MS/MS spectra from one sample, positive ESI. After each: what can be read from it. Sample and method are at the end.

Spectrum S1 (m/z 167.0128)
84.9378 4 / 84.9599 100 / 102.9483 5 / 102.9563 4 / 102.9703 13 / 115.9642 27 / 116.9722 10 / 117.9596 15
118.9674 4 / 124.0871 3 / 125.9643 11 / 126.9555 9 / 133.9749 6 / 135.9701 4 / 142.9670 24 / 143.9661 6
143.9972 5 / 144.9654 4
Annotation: Reads as inorganic or metal-containing ion. Estimated probability 0.80. RT 5.7 min.

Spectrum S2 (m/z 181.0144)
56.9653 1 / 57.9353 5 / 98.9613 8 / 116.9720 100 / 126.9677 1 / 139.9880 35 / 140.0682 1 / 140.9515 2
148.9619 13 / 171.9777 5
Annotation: Reads as inorganic or metal-containing ion. Estimated probability 0.80. RT 5.9 min.

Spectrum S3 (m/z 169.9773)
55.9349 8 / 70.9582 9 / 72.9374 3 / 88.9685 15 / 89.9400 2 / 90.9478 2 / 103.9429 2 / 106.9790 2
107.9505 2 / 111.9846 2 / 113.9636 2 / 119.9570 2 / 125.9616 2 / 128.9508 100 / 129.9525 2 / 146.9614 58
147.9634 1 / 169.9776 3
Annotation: Reads as inorganic or metal-containing ion. Estimated probability 0.80. RT 6.0 min.

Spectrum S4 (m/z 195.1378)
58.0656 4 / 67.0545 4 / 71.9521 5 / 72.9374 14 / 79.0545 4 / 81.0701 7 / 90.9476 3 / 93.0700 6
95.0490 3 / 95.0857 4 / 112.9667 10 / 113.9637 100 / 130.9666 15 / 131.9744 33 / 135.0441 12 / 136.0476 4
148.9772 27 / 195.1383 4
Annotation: C12H19O2+; most likely C12H18O2 as [M+H]+. No structure assigned. Some main peaks are unassigned, so the spectrum may be mixed. RT 5.6 min.

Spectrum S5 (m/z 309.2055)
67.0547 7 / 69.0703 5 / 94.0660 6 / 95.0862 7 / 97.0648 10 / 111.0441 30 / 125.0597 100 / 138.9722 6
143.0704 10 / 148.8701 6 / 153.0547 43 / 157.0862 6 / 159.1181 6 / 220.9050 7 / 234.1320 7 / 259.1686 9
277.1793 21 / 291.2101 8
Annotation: Best ion formula, uncertain: C18H29O4+. A better scan would help confirm this. Estimated probability 0.82. RT 5.9 min.
Peak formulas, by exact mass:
  277.1793 C17H25O3+ loss of CH4O
  259.1686 C17H23O2+ loss of CH6O2
  157.0862 C8H13O3+ loss of C10H16O
  153.0547 C8H9O3+ loss of C10H20O
  143.0704 C7H11O3+ loss of C11H18O
  125.0597 C7H9O2+ loss of C11H20O2
  111.0441 C6H7O2+ loss of C12H22O2
  97.0648 C6H9O+
  95.0862 C7H11+
  69.0703 C5H9+
  67.0547 C5H7+

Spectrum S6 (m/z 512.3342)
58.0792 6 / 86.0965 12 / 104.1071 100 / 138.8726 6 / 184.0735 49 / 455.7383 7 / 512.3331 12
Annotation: A weak lead: LPC 16:0;O, C24H50NO8P, [M+H]+. Estimated probability 0.97. RT 5.7 min.
Peak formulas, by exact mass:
  512.3331 C24H51NO8P+ (precursor)
  184.0735 C5H15NO4P+
  104.1071 C5H14NO+
  86.0965 C5H12N+

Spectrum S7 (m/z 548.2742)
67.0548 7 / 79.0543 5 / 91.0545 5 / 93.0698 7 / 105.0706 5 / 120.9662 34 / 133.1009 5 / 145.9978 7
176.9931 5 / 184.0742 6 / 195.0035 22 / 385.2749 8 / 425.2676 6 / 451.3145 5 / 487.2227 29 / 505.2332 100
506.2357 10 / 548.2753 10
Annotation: Likely the lipid LPE 22:6 (C27H44NO7P, [M+Na]+). Estimated probability 0.73. RT 6.0 min.
Peak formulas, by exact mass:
  548.2753 C27H44NNaO7P+ (precursor)
  505.2332 C25H39NaO7P+ loss of C2H5N
  487.2227 C25H37NaO6P+ loss of C2H7NO
  385.2749 C25H37O3+ loss of C2H7NNaO4P
  195.0035 C3H9NaO6P+
  176.9931 C3H7NaO5P+
  145.9978 C2H6NNaO3P+
  133.1009 C10H13+
  105.0706 C8H9+
  93.0698 C7H9+
  91.0545 C7H7+
  79.0543 C6H7+
  67.0548 C5H7+

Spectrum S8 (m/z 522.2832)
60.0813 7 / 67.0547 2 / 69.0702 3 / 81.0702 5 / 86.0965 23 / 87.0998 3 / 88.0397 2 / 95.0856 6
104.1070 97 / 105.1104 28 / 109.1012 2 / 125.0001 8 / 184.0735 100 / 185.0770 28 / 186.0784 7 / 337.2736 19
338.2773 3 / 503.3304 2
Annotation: A weak lead: LPS 18:2, C24H44NO9P, [M+H]+. Estimated probability 0.54. RT 6.1 min.
Peak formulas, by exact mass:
  337.2736 C21H37O3+ loss of C3H8NO6P
  184.0735 C5H15NO4P+
  125.0001 C2H6O4P+
  104.1070 C5H14NO+
  95.0856 C7H11+
  86.0965 C5H12N+
  81.0702 C6H9+
  60.0813 C3H10N+

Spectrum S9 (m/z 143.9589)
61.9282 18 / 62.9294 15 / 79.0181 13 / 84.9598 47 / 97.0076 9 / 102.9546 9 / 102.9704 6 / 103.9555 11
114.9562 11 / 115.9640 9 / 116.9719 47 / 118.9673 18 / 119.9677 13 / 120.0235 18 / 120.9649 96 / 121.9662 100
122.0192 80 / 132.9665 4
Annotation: Reads as inorganic or metal-containing ion. Estimated probability 0.80. RT 5.6 min.

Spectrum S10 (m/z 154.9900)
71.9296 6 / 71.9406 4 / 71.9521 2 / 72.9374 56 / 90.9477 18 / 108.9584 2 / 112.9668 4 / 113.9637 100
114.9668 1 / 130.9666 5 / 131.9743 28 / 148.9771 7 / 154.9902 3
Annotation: Reads as inorganic or metal-containing ion. Estimated probability 0.80. RT 6.0 min.

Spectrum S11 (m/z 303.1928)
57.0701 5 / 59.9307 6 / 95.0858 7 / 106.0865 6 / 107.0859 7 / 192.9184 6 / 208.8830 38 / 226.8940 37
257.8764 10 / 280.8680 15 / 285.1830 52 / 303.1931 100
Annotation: Best ion formula, uncertain: C17H28NaO3+. A better scan would help confirm this. RT 5.8 min.

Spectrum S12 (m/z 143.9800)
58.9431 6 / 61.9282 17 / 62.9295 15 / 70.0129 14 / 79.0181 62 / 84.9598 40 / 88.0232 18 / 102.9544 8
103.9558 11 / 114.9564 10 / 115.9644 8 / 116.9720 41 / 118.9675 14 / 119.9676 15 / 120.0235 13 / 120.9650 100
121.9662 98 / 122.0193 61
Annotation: Reads as inorganic or metal-containing ion. Estimated probability 0.80. RT 6.0 min.

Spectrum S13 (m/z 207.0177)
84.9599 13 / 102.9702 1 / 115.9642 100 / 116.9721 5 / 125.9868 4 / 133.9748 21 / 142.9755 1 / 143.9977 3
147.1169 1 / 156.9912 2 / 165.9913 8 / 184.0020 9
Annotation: Reads as inorganic or metal-containing ion. Estimated probability 0.80. RT 5.9 min.

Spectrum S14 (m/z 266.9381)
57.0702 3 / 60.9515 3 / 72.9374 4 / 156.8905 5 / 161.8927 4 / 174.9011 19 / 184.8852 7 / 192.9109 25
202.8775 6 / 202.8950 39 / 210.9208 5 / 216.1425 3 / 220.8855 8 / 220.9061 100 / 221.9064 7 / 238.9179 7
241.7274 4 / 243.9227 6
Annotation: Reads as inorganic or metal-containing ion. Estimated probability 0.80. RT 5.6 min.

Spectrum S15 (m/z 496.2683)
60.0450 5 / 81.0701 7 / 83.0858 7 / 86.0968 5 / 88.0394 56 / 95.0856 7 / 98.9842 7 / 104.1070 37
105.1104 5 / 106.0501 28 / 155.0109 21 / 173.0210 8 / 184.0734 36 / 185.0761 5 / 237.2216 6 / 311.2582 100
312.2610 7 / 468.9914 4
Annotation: A weak lead: LPS 16:1, C22H42NO9P, [M+H]+. Estimated probability 0.54. RT 5.9 min.
Peak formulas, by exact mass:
  311.2582 C19H35O3+ loss of C3H8NO6P
  237.2216 C16H29O+
  184.0734 C5H15NO4P+
  173.0210 C3H10O6P+
  155.0109 C3H8O5P+
  106.0501 C3H8NO3+
  104.1070 C5H14NO+
  98.9842 H4O4P+
  95.0856 C7H11+
  88.0394 C3H6NO2+
  86.0968 C5H12N+
  83.0858 C6H11+
  81.0701 C6H9+
  60.0450 C2H6NO+

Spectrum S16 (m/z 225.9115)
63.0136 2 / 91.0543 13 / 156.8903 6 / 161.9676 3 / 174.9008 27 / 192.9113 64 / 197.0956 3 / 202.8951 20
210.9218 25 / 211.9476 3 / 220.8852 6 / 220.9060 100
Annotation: Reads as inorganic or metal-containing ion. Estimated probability 0.80. RT 5.7 min.

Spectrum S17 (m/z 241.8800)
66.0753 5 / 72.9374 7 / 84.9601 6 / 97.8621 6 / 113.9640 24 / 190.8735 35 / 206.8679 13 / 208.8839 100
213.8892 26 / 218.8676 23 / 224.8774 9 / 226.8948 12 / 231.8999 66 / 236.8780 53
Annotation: Reads as inorganic or metal-containing ion. Estimated probability 0.80. RT 5.6 min.

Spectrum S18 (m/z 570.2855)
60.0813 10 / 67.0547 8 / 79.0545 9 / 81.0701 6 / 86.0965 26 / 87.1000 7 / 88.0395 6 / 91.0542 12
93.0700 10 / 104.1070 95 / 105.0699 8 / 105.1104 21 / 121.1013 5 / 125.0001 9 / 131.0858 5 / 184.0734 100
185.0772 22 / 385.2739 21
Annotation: By mass alone: 131.0858 C10H11+, 121.1013 C9H13+, 105.0699 C8H9+, 104.1070 C5H14NO+, 93.0700 C7H9+, 91.0542 C7H7+, 88.0395 C3H6NO2+, 86.0965 C5H12N+, 81.0701 C6H9+, 79.0545 C6H7+, 67.0547 C5H7+, 60.0813 C3H10N+. Possible markers: 104.1070 (choline). Ranked ion formulas (unconfirmed): C35H40NO6+, score 0.42. RT 6.1 min.

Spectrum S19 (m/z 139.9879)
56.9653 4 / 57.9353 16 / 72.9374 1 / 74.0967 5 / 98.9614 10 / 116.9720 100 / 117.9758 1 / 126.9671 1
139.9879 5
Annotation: Reads as inorganic or metal-containing ion. A better scan would help confirm this. Estimated probability 0.78. RT 5.8 min.

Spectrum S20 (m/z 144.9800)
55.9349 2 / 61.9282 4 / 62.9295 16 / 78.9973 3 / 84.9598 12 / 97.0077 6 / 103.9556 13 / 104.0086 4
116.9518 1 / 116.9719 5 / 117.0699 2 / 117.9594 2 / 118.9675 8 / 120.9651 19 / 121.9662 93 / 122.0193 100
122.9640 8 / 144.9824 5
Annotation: Reads as inorganic or metal-containing ion. Estimated probability 0.80. RT 5.7 min.

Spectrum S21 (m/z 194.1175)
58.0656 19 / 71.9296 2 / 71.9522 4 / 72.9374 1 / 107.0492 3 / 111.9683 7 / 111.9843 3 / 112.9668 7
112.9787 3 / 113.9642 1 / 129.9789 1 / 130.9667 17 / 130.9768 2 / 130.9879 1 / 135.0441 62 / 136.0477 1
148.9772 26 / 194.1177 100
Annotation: [M]+ of C11H16NO2; best candidate, uncertain: (4-carboxyphenyl)methyl-trimethylazanium, C[N+](C)(C)Cc1ccc(C(=O)O)cc1. Estimated probability 0.53. RT 6.0 min.
Possible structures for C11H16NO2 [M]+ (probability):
  0.53 (4-carboxyphenyl)methyl-trimethylazanium, C[N+](C)(C)Cc1ccc(C(=O)O)cc1
  0.47 other
Peak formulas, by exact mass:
  194.1177 C11H16NO2+ (precursor)
  135.0441 C8H7O2+ loss of C3H9N
  107.0492 C7H7O+ loss of C4H9NO
  58.0656 C3H8N+ loss of C8H8O2

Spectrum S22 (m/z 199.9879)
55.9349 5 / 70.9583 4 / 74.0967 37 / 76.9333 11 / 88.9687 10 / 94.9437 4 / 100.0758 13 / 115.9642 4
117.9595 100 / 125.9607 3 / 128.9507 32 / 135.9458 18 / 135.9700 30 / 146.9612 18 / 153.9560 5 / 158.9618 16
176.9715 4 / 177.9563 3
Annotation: Reads as inorganic or metal-containing ion. Estimated probability 0.80. RT 6.1 min.

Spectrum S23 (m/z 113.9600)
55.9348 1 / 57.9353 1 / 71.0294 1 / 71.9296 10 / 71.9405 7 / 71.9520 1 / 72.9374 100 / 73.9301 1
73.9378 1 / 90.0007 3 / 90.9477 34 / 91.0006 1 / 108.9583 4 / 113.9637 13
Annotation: Reads as inorganic or metal-containing ion. Estimated probability 0.80. RT 5.8 min.

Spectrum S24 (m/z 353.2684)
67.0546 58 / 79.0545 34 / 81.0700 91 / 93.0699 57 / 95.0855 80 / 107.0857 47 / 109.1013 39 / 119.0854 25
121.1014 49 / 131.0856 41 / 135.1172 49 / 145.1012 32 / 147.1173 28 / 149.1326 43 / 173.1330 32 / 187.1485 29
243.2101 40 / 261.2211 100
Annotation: A weak lead: MG 18:3, C21H36O4, [M+H]+. Estimated probability 0.57. RT 5.6 min.
Peak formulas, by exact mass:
  261.2211 C18H29O+ loss of C3H8O3
  243.2101 C18H27+ loss of C3H10O4
  187.1485 C14H19+ loss of C7H18O4
  173.1330 C13H17+ loss of C8H20O4
  149.1326 C11H17+
  147.1173 C11H15+
  145.1012 C11H13+
  135.1172 C10H15+
  131.0856 C10H11+
  121.1014 C9H13+
  119.0854 C9H11+
  109.1013 C8H13+
  107.0857 C8H11+
  95.0855 C7H11+
  93.0699 C7H9+
  81.0700 C6H9+
  79.0545 C6H7+
  67.0546 C5H7+

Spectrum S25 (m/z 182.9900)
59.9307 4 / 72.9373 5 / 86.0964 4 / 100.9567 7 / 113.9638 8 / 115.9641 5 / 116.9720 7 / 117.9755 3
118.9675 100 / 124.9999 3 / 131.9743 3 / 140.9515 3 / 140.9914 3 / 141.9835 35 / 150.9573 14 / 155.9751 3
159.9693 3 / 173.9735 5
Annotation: Reads as inorganic or metal-containing ion. Estimated probability 0.80. RT 5.8 min.

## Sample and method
Species: Mus musculus
Acquired on: Q Exactive
Preparation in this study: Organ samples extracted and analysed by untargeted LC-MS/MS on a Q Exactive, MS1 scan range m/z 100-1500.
Sex: female
Material: lung
Dataset: ABX 3D Mouse Plates 22-28
Accession: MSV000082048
